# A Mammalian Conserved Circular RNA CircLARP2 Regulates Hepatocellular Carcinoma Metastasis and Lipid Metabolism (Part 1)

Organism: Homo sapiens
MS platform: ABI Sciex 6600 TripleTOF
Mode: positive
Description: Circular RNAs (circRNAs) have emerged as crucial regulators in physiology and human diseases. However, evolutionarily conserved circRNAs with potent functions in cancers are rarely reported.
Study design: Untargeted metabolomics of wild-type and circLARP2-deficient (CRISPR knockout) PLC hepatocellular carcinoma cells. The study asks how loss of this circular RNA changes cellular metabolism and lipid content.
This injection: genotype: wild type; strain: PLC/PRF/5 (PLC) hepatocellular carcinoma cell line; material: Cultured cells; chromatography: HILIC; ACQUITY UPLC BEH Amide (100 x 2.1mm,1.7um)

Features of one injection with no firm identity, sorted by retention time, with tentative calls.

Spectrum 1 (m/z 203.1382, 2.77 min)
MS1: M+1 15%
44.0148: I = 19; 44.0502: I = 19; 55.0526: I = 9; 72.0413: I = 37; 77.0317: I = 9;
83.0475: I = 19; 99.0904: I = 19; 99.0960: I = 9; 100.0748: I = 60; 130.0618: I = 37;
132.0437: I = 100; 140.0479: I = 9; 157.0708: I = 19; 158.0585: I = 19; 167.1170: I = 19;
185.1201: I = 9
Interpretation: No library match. Formula: undetermined. Mass differences fit 2 H2O to 167.1170. Fragments with one fitting formula: 99.0904 C5H11N2+, 44.0502 C2H6N+.

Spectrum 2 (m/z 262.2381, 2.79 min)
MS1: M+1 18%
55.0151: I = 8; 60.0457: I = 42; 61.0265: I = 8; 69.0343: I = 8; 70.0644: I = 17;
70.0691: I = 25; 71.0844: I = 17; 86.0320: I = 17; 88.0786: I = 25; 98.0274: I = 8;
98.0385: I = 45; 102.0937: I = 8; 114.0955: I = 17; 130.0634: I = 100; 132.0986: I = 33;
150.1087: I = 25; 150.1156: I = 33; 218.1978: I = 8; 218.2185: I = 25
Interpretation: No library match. Formula: undetermined. Fragments with one fitting formula: 71.0844 C5H11+, 60.0457 C2H6NO+.

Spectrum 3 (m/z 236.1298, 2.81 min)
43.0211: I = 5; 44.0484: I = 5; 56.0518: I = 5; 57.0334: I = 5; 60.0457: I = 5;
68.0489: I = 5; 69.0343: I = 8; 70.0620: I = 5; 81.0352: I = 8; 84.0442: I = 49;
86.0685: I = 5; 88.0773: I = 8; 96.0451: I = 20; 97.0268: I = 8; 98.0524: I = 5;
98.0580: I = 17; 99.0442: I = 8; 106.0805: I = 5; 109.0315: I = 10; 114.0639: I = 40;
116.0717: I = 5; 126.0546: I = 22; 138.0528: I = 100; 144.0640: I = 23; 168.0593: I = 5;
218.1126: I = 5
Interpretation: Ion formula probably C13H18NO3+. This spectrum alone may not be enough to confirm it. Much of the strong signal is not assigned to this ion.

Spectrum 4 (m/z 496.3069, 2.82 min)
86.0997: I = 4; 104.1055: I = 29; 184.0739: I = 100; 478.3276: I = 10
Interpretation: Probably PC 15:0, C23H46NO8P, as [M+H]+. A better scan would help confirm this. (p = 0.74).
Assigned peaks: 104.1055 = C5H14NO+

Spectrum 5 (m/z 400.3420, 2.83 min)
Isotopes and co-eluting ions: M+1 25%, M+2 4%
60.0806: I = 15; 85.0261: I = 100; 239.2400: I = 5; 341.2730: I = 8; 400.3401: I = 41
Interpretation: Ion formula probably C23H46NO4+. This spectrum alone may not be enough to confirm it. Much of the strong signal is not assigned to this ion.

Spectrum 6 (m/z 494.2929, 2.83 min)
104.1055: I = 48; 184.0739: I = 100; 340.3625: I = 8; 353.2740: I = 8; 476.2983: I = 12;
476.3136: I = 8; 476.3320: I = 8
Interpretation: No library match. Formula candidates: C27H44NO5S+ 0.26. Fragments with one fitting formula: 104.1055 C5H14NO+.

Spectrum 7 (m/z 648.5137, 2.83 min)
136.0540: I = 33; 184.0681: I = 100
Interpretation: Ion formula probably C35H72N2O6P+. The selected precursor is its M+1 isotope peak. The spectrum may be mixed.

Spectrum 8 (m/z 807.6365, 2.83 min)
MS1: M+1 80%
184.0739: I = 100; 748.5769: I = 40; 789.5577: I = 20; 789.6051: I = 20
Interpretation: Ion formula probably C47H88N2O6P+. (p = 0.64)
